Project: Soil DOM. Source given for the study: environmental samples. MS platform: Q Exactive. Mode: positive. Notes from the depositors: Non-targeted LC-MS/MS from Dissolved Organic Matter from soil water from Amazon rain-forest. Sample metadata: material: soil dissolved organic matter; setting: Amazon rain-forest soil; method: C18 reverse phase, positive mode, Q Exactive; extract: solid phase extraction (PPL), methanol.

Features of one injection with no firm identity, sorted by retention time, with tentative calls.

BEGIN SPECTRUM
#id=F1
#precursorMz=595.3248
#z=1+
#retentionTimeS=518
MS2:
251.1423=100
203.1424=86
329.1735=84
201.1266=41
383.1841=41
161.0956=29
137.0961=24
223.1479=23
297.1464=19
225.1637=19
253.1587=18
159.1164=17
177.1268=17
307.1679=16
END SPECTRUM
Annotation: By mass alone: 159.1164 C12H15+, 137.0961 C9H13O+.

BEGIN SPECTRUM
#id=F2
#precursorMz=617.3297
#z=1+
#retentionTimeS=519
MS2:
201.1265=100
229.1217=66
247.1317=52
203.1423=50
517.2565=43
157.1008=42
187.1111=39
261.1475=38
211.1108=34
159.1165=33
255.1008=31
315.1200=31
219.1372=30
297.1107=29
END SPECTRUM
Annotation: By mass alone: 159.1165 C12H15+, 157.1008 C12H13+.

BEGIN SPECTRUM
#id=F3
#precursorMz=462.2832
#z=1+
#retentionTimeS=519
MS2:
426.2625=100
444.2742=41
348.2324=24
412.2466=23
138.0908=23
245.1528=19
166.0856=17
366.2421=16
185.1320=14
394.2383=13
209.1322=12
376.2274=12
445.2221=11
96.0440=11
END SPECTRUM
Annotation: By mass alone: 138.0908 C8H12NO+, 96.0440 C5H6NO+.

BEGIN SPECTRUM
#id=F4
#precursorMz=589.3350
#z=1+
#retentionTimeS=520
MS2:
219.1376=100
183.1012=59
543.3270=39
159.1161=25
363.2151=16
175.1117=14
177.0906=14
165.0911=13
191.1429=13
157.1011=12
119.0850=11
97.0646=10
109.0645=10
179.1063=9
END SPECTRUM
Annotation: By mass alone: 159.1161 C12H15+, 157.1011 C12H13+, 119.0850 C9H11+, 109.0645 C7H9O+, 97.0646 C6H9O+.

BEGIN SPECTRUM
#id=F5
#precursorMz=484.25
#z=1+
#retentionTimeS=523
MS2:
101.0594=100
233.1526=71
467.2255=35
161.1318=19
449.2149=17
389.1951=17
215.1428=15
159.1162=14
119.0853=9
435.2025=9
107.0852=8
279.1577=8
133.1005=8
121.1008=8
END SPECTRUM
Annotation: By mass alone: 161.1318 C12H17+, 159.1162 C12H15+, 133.1005 C10H13+, 121.1008 C9H13+, 119.0853 C9H11+, 107.0852 C8H11+, 101.0594 C5H9O2+.

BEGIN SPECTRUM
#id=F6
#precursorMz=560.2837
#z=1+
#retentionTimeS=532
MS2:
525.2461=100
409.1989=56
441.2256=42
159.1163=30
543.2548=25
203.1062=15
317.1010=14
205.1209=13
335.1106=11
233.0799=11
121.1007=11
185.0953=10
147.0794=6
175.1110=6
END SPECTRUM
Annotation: By mass alone: 159.1163 C12H15+, 121.1007 C9H13+.

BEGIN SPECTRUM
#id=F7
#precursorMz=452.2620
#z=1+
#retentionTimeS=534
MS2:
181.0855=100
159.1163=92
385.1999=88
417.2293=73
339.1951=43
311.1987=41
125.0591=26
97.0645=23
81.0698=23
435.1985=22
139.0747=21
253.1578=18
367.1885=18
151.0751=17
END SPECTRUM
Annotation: By mass alone: 159.1163 C12H15+, 151.0751 C9H11O2+, 125.0591 C7H9O2+, 97.0645 C6H9O+, 81.0698 C6H9+.

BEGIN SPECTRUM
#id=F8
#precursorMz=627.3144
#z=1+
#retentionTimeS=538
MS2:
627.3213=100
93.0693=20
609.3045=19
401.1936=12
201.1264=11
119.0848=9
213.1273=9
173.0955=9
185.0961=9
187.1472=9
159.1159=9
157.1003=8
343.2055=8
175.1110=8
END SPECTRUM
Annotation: By mass alone: 159.1159 C12H15+, 157.1003 C12H13+, 119.0848 C9H11+, 93.0693 C7H9+.

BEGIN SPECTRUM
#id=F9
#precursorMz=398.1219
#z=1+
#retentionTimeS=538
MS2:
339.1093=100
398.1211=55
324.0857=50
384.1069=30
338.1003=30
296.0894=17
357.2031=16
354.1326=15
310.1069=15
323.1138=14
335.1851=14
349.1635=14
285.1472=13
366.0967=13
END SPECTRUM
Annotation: Unknown.

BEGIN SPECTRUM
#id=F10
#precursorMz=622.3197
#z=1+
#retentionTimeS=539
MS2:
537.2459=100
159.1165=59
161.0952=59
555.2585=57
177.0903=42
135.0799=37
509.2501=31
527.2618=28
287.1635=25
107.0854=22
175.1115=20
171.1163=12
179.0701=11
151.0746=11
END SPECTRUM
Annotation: By mass alone: 171.1163 C13H15+, 159.1165 C12H15+, 135.0799 C9H11O+, 107.0854 C8H11+.

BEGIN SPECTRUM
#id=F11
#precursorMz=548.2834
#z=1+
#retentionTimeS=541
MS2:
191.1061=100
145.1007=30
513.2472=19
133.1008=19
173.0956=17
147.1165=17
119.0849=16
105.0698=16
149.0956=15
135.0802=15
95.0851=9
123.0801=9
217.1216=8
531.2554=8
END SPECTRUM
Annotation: By mass alone: 149.0956 C10H13O+, 147.1165 C11H15+, 145.1007 C11H13+, 135.0802 C9H11O+, 133.1008 C10H13+, 123.0801 C8H11O+, 119.0849 C9H11+, 105.0698 C8H9+, 95.0851 C7H11+.

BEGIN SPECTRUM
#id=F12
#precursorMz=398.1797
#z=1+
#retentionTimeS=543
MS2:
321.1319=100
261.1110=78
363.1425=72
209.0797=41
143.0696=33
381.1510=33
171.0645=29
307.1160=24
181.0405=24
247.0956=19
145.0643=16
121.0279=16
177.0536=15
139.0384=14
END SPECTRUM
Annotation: By mass alone: 143.0696 C7H11O3+, 139.0384 C7H7O3+.

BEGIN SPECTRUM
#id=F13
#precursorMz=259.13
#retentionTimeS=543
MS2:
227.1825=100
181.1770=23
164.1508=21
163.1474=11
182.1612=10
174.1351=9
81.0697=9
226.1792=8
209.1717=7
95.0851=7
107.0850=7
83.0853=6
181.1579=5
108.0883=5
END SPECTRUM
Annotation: By mass alone: 163.1474 C12H19+, 107.0850 C8H11+, 95.0851 C7H11+, 83.0853 C6H11+, 81.0697 C6H9+.

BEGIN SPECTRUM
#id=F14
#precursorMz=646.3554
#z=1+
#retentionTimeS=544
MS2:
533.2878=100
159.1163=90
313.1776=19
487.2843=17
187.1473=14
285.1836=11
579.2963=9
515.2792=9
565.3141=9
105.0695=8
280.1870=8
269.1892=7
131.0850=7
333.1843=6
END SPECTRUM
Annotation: By mass alone: 159.1163 C12H15+, 131.0850 C10H11+, 105.0695 C8H9+.

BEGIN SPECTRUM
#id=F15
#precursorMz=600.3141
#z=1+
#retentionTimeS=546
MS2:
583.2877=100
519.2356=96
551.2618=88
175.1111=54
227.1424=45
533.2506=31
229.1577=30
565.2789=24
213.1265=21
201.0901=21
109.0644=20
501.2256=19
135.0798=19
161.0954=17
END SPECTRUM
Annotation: By mass alone: 135.0798 C9H11O+, 109.0644 C7H9O+.

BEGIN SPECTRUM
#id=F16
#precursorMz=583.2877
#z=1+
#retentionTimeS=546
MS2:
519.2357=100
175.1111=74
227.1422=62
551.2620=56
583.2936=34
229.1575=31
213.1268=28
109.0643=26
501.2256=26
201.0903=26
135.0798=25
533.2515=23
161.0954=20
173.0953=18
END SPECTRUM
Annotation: By mass alone: 135.0798 C9H11O+, 109.0643 C7H9O+.

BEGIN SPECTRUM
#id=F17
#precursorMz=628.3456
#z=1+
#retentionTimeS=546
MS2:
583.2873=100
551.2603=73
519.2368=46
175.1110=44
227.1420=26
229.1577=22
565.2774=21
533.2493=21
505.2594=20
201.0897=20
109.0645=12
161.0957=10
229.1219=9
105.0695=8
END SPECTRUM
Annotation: By mass alone: 109.0645 C7H9O+, 105.0695 C8H9+.

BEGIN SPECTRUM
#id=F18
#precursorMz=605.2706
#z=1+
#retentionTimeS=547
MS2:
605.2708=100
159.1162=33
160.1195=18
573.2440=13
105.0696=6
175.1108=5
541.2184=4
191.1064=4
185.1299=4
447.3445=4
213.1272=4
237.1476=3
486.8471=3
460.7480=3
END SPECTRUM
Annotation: By mass alone: 159.1162 C12H15+, 105.0696 C8H9+.

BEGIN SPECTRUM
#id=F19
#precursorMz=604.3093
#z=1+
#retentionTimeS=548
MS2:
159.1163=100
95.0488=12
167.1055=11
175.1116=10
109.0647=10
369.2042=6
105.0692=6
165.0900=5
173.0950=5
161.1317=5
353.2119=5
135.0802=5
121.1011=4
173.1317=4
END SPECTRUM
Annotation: By mass alone: 159.1163 C12H15+, 109.0647 C7H9O+, 105.0692 C8H9+, 95.0488 C6H7O+.

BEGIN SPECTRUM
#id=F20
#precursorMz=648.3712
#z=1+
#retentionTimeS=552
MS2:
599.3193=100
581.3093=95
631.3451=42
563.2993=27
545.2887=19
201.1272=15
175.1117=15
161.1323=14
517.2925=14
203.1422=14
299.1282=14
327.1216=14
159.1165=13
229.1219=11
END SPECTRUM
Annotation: By mass alone: 161.1323 C12H17+, 159.1165 C12H15+.

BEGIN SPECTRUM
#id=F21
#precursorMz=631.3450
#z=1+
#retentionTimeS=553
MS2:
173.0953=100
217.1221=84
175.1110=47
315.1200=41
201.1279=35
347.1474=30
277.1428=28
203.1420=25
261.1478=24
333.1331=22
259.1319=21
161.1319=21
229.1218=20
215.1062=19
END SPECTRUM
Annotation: By mass alone: 161.1319 C12H17+.

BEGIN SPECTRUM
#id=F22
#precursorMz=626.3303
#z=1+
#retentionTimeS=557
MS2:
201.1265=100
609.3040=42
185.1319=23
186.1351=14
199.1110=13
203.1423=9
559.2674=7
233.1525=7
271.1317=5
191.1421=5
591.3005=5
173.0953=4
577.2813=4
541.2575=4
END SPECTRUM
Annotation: No confident match or formula.

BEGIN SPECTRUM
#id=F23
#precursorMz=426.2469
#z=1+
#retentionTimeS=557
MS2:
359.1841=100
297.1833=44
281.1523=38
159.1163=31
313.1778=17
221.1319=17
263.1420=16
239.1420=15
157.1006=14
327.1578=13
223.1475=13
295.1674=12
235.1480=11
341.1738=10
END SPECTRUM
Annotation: By mass alone: 159.1163 C12H15+, 157.1006 C12H13+.

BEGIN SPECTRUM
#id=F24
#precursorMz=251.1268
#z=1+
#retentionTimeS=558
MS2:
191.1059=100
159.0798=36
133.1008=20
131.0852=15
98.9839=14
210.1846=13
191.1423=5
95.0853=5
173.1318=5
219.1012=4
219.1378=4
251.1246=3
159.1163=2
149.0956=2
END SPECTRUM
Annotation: By mass alone: 133.1008 C10H13+, 131.0852 C10H11+, 95.0853 C7H11+.

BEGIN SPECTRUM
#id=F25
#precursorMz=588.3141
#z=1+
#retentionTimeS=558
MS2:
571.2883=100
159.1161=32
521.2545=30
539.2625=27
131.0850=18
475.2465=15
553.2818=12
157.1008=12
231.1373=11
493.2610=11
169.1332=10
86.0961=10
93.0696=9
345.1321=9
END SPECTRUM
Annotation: By mass alone: 169.1332 C9H17N2O+, 159.1161 C12H15+, 157.1008 C12H13+, 131.0850 C10H11+, 93.0696 C7H9+, 86.0961 C5H12N+.

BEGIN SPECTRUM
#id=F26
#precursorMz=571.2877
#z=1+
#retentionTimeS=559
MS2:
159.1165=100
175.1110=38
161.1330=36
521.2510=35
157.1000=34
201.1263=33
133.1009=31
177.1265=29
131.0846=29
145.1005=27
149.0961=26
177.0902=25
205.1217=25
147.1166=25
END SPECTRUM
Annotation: By mass alone: 159.1165 C12H15+, 157.1000 C12H13+, 149.0961 C10H13O+, 147.1166 C11H15+, 145.1005 C11H13+, 133.1009 C10H13+, 131.0846 C10H11+.

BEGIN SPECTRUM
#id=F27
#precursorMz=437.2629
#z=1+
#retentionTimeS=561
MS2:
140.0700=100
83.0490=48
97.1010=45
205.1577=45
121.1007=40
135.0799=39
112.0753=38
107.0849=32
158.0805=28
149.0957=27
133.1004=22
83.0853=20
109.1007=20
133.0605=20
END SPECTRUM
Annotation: By mass alone: 158.0805 C7H12NO3+, 149.0957 C10H13O+, 140.0700 C7H10NO2+, 135.0799 C9H11O+, 133.1004 C10H13+, 121.1007 C9H13+, 112.0753 C6H10NO+, 109.1007 C8H13+, 107.0849 C8H11+, 97.1010 C7H13+, 83.0853 C6H11+, 83.0490 C5H7O+.

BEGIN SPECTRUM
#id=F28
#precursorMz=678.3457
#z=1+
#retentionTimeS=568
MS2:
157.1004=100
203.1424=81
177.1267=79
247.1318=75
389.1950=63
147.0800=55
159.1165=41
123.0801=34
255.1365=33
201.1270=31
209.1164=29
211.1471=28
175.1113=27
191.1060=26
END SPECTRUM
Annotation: By mass alone: 159.1165 C12H15+, 157.1004 C12H13+, 123.0801 C8H11O+.

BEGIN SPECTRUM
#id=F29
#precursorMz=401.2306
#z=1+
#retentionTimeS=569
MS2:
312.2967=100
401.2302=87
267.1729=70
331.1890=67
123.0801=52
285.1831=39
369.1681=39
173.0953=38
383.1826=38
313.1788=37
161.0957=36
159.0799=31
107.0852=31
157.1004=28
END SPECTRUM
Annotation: By mass alone: 157.1004 C12H13+, 123.0801 C8H11O+, 107.0852 C8H11+.
